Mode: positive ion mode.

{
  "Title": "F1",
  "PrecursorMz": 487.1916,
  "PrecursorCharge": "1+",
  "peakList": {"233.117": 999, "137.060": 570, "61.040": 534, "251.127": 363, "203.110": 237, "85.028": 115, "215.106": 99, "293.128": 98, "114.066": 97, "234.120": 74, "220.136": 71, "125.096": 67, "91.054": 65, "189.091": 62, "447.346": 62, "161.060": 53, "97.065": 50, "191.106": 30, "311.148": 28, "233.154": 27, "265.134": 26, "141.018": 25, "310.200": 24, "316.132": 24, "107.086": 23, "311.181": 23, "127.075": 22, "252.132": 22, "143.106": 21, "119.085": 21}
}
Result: By mass alone: 125.096 C8H13O+, 97.065 C6H9O+, 91.054 C7H7+, 85.028 C4H5O2+. No formula scored well. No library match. Retention time: 195 s.

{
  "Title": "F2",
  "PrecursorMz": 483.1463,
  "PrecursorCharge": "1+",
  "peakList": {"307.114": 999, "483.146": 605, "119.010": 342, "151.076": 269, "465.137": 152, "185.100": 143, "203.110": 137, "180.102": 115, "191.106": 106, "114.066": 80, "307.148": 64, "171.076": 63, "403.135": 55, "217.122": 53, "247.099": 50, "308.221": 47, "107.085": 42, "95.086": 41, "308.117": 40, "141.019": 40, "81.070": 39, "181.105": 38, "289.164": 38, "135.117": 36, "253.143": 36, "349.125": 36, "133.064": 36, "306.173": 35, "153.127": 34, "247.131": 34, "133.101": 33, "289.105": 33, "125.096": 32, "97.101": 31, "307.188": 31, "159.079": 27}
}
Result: Likely formula C20H28O12 ([M+Na]+, ion C20H28NaO12+). Confidence 0.71. Retention time: 195 s.
Peaks: 483.146 C20H28NaO12+ precursor | 465.137 C20H26NaO11+ (loss of H2O) | 403.135 C19H24NaO8+ (loss of CH4O4) | 307.114 C14H20NaO6+ | 217.122 C14H17O2+ | 191.106 C12H15O2+ | 151.076 C9H11O2+ | 119.010 C5H4NaO2+ | 107.085 C8H11+ | 95.086 C7H11+

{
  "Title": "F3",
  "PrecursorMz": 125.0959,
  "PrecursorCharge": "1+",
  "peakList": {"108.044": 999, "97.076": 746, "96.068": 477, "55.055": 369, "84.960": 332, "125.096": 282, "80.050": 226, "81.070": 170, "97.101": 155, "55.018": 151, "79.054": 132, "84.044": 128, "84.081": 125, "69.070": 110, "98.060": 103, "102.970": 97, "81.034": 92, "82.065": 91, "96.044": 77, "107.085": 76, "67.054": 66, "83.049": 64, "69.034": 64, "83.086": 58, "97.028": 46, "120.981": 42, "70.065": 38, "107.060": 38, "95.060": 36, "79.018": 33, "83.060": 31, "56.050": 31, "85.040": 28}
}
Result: Precursor loses CO to 97.101, C2H6O to 79.054. By mass alone: 107.085 C8H11+, 97.101 C7H13+, 97.076 C5H9N2+, 84.081 C5H10N+, 83.086 C6H11+, 83.049 C5H7O+, 82.065 C5H8N+, 81.070 C6H9+, 81.034 C5H5O+, 80.050 C5H6N+, 79.054 C6H7+, 69.070 C5H9+, 69.034 C4H5O+, 67.054 C5H7+, 55.055 C4H7+, 55.018 C3H3O+. No formula scored well. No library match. Retention time: 195 s.

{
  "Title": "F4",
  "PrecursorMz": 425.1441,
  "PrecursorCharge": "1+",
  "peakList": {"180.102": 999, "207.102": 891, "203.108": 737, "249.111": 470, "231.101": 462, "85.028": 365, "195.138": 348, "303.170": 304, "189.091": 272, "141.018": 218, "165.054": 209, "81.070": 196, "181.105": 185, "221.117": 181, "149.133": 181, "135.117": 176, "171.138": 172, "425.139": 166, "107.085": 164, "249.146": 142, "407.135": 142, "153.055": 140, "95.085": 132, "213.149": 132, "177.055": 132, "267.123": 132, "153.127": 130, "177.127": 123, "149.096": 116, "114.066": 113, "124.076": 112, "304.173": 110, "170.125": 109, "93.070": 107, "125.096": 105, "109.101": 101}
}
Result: The ion is C20H25O10+. Confidence 0.91. Retention time: 195 s.
Peaks: 407.135 C20H23O9+ (loss of H2O) | 267.123 C14H19O5+ | 249.111 C14H17O4+ | 231.101 C14H15O3+ | 221.117 C13H17O3+ | 213.149 C12H21O3+ | 207.102 C12H15O3+ | 195.138 C12H19O2+ | 189.091 C12H13O2+ | 177.127 C12H17O+ | 177.055 C10H9O3+ | 171.138 C10H19O2+ | 165.054 C9H9O3+ | 153.127 C10H17O+ | 153.055 C8H9O3+ | 149.133 C11H17+ | 149.096 C10H13O+ | 141.018 C6H5O4+ | 135.117 C10H15+ | 125.096 C8H13O+ | 109.101 C8H13+ | 107.085 C8H11+ | 95.085 C7H11+ | 93.070 C7H9+ | 85.028 C4H5O2+ | 81.070 C6H9+

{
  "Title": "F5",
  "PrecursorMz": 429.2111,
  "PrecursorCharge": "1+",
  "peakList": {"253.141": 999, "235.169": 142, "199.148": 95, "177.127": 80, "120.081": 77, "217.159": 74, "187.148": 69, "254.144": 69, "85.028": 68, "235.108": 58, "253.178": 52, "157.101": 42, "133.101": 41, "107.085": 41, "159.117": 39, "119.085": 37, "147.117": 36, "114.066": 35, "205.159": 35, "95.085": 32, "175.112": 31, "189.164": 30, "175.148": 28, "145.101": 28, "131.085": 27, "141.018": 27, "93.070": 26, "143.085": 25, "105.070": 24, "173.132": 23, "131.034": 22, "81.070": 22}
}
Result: Best ion formula, uncertain: C21H33O9+. Some main peaks are unassigned, so the spectrum may be mixed. Retention time: 197 s.

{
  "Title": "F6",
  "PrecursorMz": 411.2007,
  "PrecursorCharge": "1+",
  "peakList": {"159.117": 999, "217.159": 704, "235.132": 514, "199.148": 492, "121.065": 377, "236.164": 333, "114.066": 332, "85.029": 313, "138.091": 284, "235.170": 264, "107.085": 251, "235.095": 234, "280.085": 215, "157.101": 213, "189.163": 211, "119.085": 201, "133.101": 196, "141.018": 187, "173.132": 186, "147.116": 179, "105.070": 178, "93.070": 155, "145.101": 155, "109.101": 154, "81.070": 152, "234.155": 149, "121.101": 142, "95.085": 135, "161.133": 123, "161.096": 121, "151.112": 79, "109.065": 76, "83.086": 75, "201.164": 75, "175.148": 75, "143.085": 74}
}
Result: Best ion formula, uncertain: C21H31O8+. Confidence 0.78. Retention time: 197 s.
Peaks: 235.170 C15H23O2+ | 235.132 C14H19O3+ | 217.159 C15H21O+ | 201.164 C15H21+ | 199.148 C15H19+ | 189.163 C14H21+ | 175.148 C13H19+ | 173.132 C13H17+ | 161.133 C12H17+ | 161.096 C11H13O+ | 159.117 C12H15+ | 157.101 C12H13+ | 151.112 C10H15O+ | 147.116 C11H15+ | 145.101 C11H13+ | 143.085 C11H11+ | 141.018 C6H5O4+ | 133.101 C10H13+ | 121.101 C9H13+ | 121.065 C8H9O+ | 119.085 C9H11+ | 109.101 C8H13+ | 109.065 C7H9O+ | 107.085 C8H11+ | 105.070 C8H9+ | 95.085 C7H11+ | 93.070 C7H9+ | 85.029 C4H5O2+ | 83.086 C6H11+ | 81.070 C6H9+

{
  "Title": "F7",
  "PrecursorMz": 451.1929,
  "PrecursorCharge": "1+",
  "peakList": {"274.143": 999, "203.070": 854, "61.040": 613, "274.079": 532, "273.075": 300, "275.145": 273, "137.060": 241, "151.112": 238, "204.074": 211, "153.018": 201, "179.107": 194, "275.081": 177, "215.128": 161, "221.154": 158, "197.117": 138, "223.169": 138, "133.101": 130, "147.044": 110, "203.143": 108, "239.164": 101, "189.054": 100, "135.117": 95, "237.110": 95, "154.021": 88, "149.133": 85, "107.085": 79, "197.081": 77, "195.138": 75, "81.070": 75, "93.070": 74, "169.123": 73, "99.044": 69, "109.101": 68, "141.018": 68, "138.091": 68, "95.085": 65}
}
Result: The ion is C21H32NaO9+. Another ion of the same compound would help confirm this. Retention time: 198 s.

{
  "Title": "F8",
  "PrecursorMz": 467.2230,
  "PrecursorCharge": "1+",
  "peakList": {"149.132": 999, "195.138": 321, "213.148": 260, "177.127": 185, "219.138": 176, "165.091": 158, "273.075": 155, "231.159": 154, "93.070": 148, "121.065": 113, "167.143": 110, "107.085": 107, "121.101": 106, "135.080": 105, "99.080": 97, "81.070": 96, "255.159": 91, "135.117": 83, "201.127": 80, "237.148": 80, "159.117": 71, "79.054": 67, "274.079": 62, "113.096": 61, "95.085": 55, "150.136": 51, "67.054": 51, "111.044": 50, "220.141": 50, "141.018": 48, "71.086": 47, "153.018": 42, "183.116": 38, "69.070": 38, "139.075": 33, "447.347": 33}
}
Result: Best ion formula, uncertain: C19H35N2O11+. Confidence 0.77. Retention time: 198 s.
Peaks: 255.159 C14H23O4+ | 237.148 C14H21O3+ | 231.159 C12H23O4+ | 219.138 C14H19O2+ | 213.148 C12H21O3+ | 201.127 C14H17O+ | 195.138 C12H19O2+ | 177.127 C12H17O+ | 167.143 C11H19O+ | 165.091 C10H13O2+ | 159.117 C12H15+ | 153.018 C7H5O4+ | 149.132 C11H17+ | 141.018 C6H5O4+ | 135.117 C10H15+ | 135.080 C9H11O+ | 121.101 C9H13+ | 121.065 C8H9O+ | 113.096 C7H13O+ | 111.044 C6H7O2+ | 107.085 C8H11+ | 99.080 C6H11O+ | 95.085 C7H11+ | 93.070 C7H9+ | 81.070 C6H9+ | 79.054 C6H7+ | 71.086 C5H11+ | 67.054 C5H7+

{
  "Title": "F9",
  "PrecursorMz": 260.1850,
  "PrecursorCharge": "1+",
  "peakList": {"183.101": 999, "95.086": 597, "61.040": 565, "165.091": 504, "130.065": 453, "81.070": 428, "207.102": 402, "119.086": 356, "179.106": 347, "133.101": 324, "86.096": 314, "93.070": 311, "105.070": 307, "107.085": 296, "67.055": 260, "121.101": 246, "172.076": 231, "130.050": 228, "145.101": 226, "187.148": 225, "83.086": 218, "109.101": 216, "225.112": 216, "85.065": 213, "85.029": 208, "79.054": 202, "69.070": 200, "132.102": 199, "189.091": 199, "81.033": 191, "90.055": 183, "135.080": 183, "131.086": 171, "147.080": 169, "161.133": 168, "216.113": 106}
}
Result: Best ion formula, uncertain: C13H26NO4+. Confidence 0.57. Retention time: 198 s.
Peaks: 183.101 C10H15O3+ (loss of C3H11NO) | 179.106 C11H15O2+ (loss of C2H11NO2) | 165.091 C10H13O2+ (loss of C3H13NO2) | 161.133 C12H17+ (loss of CH9NO4) | 147.080 C10H11O+ | 145.101 C11H13+ | 135.080 C9H11O+ | 133.101 C10H13+ | 132.102 C6H14NO2+ | 131.086 C10H11+ | 130.065 C9H8N+ | 130.050 C5H8NO3+ | 121.101 C9H13+ | 119.086 C9H11+ | 109.101 C8H13+ | 107.085 C8H11+ | 105.070 C8H9+ | 95.086 C7H11+ | 93.070 C7H9+ | 90.055 C3H8NO2+ | 86.096 C5H12N+ | 85.065 C5H9O+ | 85.029 C4H5O2+ | 83.086 C6H11+ | 81.070 C6H9+ | 81.033 C5H5O+ | 79.054 C6H7+ | 69.070 C5H9+ | 67.055 C5H7+

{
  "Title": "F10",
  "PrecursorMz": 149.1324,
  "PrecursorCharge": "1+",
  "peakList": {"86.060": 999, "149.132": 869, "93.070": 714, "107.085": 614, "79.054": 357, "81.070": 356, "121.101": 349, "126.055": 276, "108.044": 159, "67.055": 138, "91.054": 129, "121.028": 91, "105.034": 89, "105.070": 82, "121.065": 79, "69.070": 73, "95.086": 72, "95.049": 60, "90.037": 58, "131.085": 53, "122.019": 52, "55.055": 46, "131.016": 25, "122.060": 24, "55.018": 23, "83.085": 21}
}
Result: The ion is C11H17+. Confidence 1.00. Retention time: 198 s.
Peaks: 149.132 C11H17+ precursor | 121.101 C9H13+ (loss of C2H4) | 107.085 C8H11+ (loss of C3H6) | 105.070 C8H9+ (loss of C3H8) | 95.086 C7H11+ (loss of C4H6) | 93.070 C7H9+ (loss of C4H8) | 91.054 C7H7+ (loss of C4H10) | 81.070 C6H9+ (loss of C5H8) | 79.054 C6H7+ (loss of C5H10) | 69.070 C5H9+ (loss of C6H8) | 67.055 C5H7+ (loss of C6H10) | 55.055 C4H7+ (loss of C7H10)

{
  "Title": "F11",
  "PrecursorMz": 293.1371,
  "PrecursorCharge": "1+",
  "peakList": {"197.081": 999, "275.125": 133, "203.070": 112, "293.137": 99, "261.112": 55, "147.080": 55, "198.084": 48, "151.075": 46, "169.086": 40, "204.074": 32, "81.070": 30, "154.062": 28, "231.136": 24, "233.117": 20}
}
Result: Best ion formula, uncertain: C16H21O5+. This scan alone may not settle the call. Confidence 0.66. Retention time: 199 s.
Peaks: 293.137 C16H21O5+ precursor | 261.112 C15H17O4+ (loss of CH4O) | 203.070 C12H11O3+ (loss of C4H10O2) | 197.081 C10H13O4+ (loss of C6H8O) | 151.075 C9H11O2+ | 147.080 C10H11O+

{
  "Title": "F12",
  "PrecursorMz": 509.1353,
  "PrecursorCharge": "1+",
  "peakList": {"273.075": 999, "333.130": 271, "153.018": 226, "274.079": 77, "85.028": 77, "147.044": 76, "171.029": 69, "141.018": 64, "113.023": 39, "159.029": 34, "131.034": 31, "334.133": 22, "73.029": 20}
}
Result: By mass alone: 85.028 C4H5O2+. Ranked ion formulas (unconfirmed): C17H25N4O14+, score 0.15. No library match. Retention time: 200 s.

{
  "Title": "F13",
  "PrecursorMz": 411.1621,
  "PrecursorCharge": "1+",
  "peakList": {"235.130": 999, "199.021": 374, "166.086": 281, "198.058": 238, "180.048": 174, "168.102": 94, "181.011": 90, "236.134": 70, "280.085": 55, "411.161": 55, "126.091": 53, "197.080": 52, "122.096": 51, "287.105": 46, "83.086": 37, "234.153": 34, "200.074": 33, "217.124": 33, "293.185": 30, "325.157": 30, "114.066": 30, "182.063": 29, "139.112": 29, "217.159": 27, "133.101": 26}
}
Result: Likely formula C18H28O9 ([M+Na]+, ion C18H28NaO9+). Another ion of the same compound would help confirm this. Confidence 0.85. Retention time: 200 s.
Peaks: 411.161 C18H28NaO9+ precursor | 235.130 C12H20NaO3+ | 199.021 C6H8NaO6+ | 197.080 C10H13O4+ | 181.011 C6H6NaO5+

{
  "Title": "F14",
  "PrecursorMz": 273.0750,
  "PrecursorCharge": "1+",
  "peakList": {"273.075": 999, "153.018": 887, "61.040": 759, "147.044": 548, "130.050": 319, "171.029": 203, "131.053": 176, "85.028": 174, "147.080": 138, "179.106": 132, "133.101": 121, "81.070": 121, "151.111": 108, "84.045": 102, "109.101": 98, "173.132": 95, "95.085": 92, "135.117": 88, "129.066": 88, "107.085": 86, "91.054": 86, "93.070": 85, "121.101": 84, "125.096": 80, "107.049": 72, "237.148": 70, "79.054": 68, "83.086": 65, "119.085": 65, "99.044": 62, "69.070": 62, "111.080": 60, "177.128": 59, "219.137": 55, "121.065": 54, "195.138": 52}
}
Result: Likely formula C15H12O5 ([M+H]+, ion C15H13O5+). Retention time: 200 s.

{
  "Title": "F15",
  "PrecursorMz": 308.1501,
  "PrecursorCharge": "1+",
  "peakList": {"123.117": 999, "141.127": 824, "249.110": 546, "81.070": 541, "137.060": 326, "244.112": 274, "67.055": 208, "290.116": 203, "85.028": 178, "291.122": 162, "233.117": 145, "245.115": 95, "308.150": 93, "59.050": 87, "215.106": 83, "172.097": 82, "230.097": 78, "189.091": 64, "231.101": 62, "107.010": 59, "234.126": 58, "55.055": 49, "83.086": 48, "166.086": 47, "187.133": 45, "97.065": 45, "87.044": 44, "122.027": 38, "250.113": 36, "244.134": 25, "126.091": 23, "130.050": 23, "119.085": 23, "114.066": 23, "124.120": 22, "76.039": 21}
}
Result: By mass alone: 172.097 C8H14NO3+, 141.127 C9H17O+, 123.117 C9H15+, 85.028 C4H5O2+, 81.070 C6H9+, 67.055 C5H7+, 59.050 C3H7O+. No formula scored well. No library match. Retention time: 201 s.

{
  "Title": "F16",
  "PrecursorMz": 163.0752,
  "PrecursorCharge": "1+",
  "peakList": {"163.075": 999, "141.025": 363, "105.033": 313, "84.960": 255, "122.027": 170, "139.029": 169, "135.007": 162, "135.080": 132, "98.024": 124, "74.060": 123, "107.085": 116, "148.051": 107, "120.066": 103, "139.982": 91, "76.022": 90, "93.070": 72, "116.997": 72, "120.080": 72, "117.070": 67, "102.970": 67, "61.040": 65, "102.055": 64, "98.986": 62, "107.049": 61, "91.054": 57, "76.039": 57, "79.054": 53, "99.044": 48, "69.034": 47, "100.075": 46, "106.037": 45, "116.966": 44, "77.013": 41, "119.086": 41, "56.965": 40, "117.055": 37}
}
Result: Precursor loses CO to 135.080, CO2 to 119.086, CH2O2 to 117.070. By mass alone: 135.080 C9H11O+, 119.086 C9H11+, 117.070 C9H9+, 107.085 C8H11+, 107.049 C7H7O+, 100.075 C5H10NO+, 93.070 C7H9+, 91.054 C7H7+, 79.054 C6H7+, 69.034 C4H5O+. Commonly read as 91.054 (benzyl or tropylium), though other structures fit. No formula scored well. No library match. Retention time: 201 s.

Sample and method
Sample origin: Homo sapiens
Acquired on: Q Exactive
Preparation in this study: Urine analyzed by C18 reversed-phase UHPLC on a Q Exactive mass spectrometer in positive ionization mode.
This injection: clinical group: type 1 diabetes; material: urine; method: C18 RP-UHPLC positive mode, Q Exactive
Study: SEED Grants - - Urine
